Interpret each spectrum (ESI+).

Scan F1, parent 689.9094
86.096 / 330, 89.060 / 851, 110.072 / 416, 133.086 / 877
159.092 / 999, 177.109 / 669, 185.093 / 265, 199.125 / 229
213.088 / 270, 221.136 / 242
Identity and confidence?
Fragments with one fitting formula: 133.086 C6H13O3+, 89.060 C4H9O2+, 86.096 C5H12N+. No confident formula. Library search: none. It comes off at 4.2 min.

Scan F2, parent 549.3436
299.175 / 493 [C18H23N2O2+], 300.182 / 999 [C18H24N2O2+•], 301.186 / 197, 424.258 / 135 [C25H34N3O3+ loss of C7H11NO]
425.266 / 210, 426.267 / 79, 549.344 / 327 [C32H45N4O4+ precursor]
What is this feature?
Ion C32H45N4O4+, likely [M+H]+ of C32H44N4O4; structure open. Likely class: Tetrapyrroles and derivatives. A better scan would help confirm this. Confidence 0.89. It comes off at 4.5 min.

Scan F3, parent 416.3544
147.117 / 89 [C11H15+], 149.133 / 61 [C11H17+], 161.133 / 285, 173.132 / 52 [C13H17+]
255.210 / 102 [C19H27+ loss of C8H19NO2], 273.221 / 149 [C19H29O+ loss of C8H17NO], 398.304 / 52, 398.341 / 253 [C27H44NO+ loss of H2O]
399.346 / 90, 416.352 / 999 [C27H46NO2+ precursor]
What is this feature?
[M+H]+ of C27H45NO2, probably Tomatidine, CC1CCC2(NC1)OC1CC3C4CCC5CC(O)CCC5(C)C4CCC3(C)C1C2C. Likely class: Steroids and steroid derivatives. Confidence 0.87. It comes off at 5.0 min.
Structure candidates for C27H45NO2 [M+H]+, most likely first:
- Tomatidine, CC1CCC2(NC1)OC1CC3C4CCC5CC(O)CCC5(C)C4CCC3(C)C1C2C: 87%
- something else: 13%

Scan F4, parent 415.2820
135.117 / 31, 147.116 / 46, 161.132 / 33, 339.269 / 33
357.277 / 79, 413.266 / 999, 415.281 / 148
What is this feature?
Composition C24H40NaO4+; not identified further. It comes off at 5.6 min.

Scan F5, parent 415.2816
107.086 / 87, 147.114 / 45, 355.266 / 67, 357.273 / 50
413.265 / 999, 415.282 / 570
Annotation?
Composition C24H40NaO4+; not identified further. It comes off at 5.9 min.

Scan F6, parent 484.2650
88.039 / 49 [C3H6NO2+], 98.984 / 71 [H4O4P+], 106.049 / 43 [C3H8NO3+], 155.010 / 238 [C3H8O5P+]
173.018 / 52, 225.225 / 101, 299.258 / 999 [C18H35O3+ loss of C3H8NO6P], 300.261 / 235
301.266 / 51, 312.250 / 151, 405.261 / 188, 406.264 / 84
Which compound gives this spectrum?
Likely the lipid LPS 15:0 (C21H42NO9P, [M+H]+). Confidence 0.82. It comes off at 6.0 min.

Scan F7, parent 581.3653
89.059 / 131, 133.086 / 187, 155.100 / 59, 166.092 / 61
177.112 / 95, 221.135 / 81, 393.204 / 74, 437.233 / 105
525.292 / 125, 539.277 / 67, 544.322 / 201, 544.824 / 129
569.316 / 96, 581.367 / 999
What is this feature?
Fragments with one fitting formula: 133.086 C6H13O3+, 89.059 C4H9O2+. No confident formula. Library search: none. It comes off at 6.1 min.

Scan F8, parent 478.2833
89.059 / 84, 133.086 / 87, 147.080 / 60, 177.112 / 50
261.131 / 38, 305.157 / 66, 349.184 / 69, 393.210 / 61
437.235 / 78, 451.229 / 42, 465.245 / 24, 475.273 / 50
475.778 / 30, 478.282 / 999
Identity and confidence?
Fragments with one fitting formula: 89.059 C4H9O2+. No confident formula. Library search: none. It comes off at 6.1 min.

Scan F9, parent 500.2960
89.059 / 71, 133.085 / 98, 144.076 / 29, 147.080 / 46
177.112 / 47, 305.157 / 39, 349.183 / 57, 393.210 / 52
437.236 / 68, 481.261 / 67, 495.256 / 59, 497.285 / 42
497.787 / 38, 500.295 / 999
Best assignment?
Fragments with one fitting formula: 144.076 C5H10N3O2+, 89.059 C4H9O2+. No confident formula. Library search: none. It comes off at 6.2 min.

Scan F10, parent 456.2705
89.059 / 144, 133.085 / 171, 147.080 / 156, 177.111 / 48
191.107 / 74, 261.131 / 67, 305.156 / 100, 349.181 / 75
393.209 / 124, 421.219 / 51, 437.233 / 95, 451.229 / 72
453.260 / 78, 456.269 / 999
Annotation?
Fragments with one fitting formula: 89.059 C4H9O2+. No confident formula. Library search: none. It comes off at 6.2 min.

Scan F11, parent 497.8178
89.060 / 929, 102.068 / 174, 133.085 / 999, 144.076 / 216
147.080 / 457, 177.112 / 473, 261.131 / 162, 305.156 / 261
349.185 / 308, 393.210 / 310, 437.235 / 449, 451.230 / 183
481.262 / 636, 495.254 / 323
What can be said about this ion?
Fragments with one fitting formula: 144.076 C5H10N3O2+, 89.060 C4H9O2+. No confident formula. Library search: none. It comes off at 6.2 min.

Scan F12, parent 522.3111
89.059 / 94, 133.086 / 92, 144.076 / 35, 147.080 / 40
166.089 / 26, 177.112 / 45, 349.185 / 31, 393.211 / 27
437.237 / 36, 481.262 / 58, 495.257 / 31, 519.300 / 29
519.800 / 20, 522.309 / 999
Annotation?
Fragments with one fitting formula: 144.076 C5H10N3O2+, 133.086 C6H13O3+, 89.059 C4H9O2+. No confident formula. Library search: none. It comes off at 6.2 min.

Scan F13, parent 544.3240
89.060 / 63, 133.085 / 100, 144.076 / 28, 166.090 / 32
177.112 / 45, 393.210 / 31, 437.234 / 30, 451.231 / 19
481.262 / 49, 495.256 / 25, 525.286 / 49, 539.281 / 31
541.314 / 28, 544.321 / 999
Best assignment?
Fragments with one fitting formula: 144.076 C5H10N3O2+, 89.060 C4H9O2+. No confident formula. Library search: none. It comes off at 6.2 min.

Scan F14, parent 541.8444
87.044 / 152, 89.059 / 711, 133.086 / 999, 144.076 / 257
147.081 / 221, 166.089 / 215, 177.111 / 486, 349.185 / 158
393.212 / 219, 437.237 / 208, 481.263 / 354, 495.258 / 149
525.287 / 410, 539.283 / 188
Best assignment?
Fragments with one fitting formula: 144.076 C5H10N3O2+, 89.059 C4H9O2+, 87.044 C4H7O2+. No confident formula. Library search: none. It comes off at 6.2 min.

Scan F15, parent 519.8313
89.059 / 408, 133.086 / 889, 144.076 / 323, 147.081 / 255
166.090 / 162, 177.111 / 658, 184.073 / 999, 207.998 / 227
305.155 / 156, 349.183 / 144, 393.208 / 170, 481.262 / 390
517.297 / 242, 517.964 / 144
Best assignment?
Fragments with one fitting formula: 144.076 C5H10N3O2+, 133.086 C6H13O3+, 89.059 C4H9O2+. No confident formula. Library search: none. It comes off at 6.2 min.

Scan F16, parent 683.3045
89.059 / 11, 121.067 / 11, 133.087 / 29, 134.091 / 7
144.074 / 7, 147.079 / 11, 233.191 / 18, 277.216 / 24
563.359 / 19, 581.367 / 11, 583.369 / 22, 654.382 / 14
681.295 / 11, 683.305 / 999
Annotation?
Fragments with one fitting formula: 89.059 C4H9O2+. No confident formula. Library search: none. It comes off at 6.2 min.

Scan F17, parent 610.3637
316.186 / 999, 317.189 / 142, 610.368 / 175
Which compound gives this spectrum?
Ranked ion formulas (unconfirmed): C29H58NO8P2+ 0.16. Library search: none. It comes off at 6.2 min.

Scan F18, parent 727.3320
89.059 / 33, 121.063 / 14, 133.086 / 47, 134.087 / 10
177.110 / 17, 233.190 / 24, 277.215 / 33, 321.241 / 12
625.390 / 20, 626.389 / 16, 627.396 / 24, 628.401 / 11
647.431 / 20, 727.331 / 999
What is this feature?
Fragments with one fitting formula: 89.059 C4H9O2+. No confident formula. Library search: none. It comes off at 6.2 min.

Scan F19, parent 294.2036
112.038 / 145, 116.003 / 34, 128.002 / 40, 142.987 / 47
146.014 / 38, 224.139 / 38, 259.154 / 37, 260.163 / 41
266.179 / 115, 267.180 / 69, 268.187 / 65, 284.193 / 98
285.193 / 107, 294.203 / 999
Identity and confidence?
Best ion formula, uncertain: C15H29NNaO3+. It comes off at 6.3 min.

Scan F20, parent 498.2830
83.084 / 52 [C6H11+], 88.039 / 102 [C3H6NO2+], 95.085 / 86 [C7H11+], 98.984 / 83 [H4O4P+]
155.010 / 195 [C3H8O5P+], 173.018 / 102, 239.235 / 61 [C16H31O+], 313.273 / 999 [C19H37O3+ loss of C3H8NO6P]
314.278 / 168, 326.270 / 131, 456.273 / 152 [C20H43NO8P+ loss of C2H2O], 456.768 / 62
Best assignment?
Likely the lipid LPS 16:0 (C22H44NO9P, [M+H]+). Confidence 0.74. It comes off at 6.3 min.

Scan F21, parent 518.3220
104.106 / 303 [C5H14NO+], 121.067 / 98, 133.087 / 197, 144.076 / 125
146.982 / 100 [C2H5NaO4P+], 177.109 / 123, 233.190 / 165 [C16H25O+], 313.272 / 135 [C19H37O3+]
451.229 / 192, 459.248 / 999 [C21H41NaO7P+ loss of C3H9N], 460.252 / 357, 495.261 / 123
515.289 / 111, 518.315 / 107 [C24H50NNaO7P+ precursor]
Identity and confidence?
Likely the lipid LPC 16:0 (C24H50NO7P, [M+Na]+). Confidence 0.73. It comes off at 6.5 min.

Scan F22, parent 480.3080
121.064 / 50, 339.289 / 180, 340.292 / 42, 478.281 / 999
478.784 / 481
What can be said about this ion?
Best ion formula, uncertain: C23H47NO7P+. Much of the strong signal is not assigned to this ion. It comes off at 6.5 min.

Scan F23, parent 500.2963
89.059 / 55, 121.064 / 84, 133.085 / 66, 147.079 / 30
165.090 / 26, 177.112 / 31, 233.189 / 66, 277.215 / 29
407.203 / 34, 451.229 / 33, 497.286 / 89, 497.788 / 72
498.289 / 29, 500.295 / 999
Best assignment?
Fragments with one fitting formula: 89.059 C4H9O2+. No confident formula. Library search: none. It comes off at 6.6 min.

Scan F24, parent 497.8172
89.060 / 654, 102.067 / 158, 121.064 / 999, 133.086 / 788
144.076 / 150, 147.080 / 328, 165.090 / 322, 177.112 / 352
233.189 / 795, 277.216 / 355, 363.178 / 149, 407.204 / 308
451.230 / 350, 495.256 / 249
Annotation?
Fragments with one fitting formula: 89.060 C4H9O2+. No confident formula. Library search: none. It comes off at 6.6 min.

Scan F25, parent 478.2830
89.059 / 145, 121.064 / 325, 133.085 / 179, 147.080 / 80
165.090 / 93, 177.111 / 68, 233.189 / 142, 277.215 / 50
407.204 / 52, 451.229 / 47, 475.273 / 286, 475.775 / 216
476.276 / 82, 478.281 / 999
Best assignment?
Fragments with one fitting formula: 89.059 C4H9O2+. No confident formula. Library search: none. It comes off at 6.6 min.

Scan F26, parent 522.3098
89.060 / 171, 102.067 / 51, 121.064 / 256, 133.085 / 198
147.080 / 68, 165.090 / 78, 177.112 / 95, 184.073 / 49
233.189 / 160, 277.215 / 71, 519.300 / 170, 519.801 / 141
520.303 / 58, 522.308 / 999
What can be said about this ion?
Fragments with one fitting formula: 89.060 C4H9O2+. No confident formula. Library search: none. It comes off at 6.6 min.

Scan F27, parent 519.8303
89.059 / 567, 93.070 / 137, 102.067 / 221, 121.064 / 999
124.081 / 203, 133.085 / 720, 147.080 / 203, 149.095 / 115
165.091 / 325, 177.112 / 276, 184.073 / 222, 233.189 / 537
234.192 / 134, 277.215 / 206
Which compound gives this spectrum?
Fragments with one fitting formula: 93.070 C7H9+, 89.059 C4H9O2+. No confident formula. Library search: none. It comes off at 6.6 min.

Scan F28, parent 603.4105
89.060 / 460 [C4H9O2+], 121.064 / 403 [C8H9O+], 133.085 / 675 [C6H13O3+], 147.080 / 285 [C10H11O+]
149.096 / 115 [C10H13O+], 163.111 / 61 [C11H15O+], 165.091 / 342 [C10H13O2+], 177.112 / 212 [C8H17O4+]
209.117 / 103 [C12H17O3+], 233.190 / 999 [C16H25O+], 234.193 / 192, 259.205 / 63 [C18H27O+]
277.216 / 886 [C18H29O2+], 278.219 / 186
Best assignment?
Tentatively Igepal CA, CC(C)(C)CC(C)(C)c1ccc(OCCOCCOCCOCCOCCOCCOCCOCCOCCO)cc1 (C32H58O10, [M+H]+). Likely class: Benzene and substituted derivatives. Confidence 0.55. It comes off at 6.6 min.
Structure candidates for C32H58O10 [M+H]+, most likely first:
- Igepal CA, CC(C)(C)CC(C)(C)c1ccc(OCCOCCOCCOCCOCCOCCOCCOCCOCCO)cc1: 55%
- something else: 45%

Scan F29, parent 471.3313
89.060 / 411, 121.064 / 978 [C8H9O+], 122.068 / 90, 133.085 / 376
147.080 / 328 [C10H11O+], 149.096 / 109 [C10H13O+], 165.091 / 543 [C10H13O2+], 177.115 / 100
209.117 / 127 [C12H17O3+], 233.190 / 999 [C16H25O+], 234.193 / 201, 277.216 / 526 [C18H29O2+ loss of C8H18O5]
278.219 / 121, 359.206 / 101 [C18H31O7+ loss of C8H16]
Identity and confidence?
Tentatively CC(C)(C)CC(C)(C)c1ccc(OCCOCCOCCOCCOCCOCCO)cc1 (C26H46O7, [M+H]+). Likely class: Benzene and substituted derivatives. Confidence 0.64. It comes off at 6.6 min.
Structure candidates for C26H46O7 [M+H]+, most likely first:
- CC(C)(C)CC(C)(C)c1ccc(OCCOCCOCCOCCOCCOCCO)cc1: 64%
- something else: 36%

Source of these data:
Organism or sample type: Homo sapiens
Mass spectrometer: maXis
Preparation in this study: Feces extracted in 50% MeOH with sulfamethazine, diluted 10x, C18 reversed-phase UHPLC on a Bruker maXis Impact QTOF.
Method: C18 RP-UHPLC, Bruker maXis Impact
Clinical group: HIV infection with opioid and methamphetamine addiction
Extract: 50% methanol
Treatment: no buffer
Material: feces
Data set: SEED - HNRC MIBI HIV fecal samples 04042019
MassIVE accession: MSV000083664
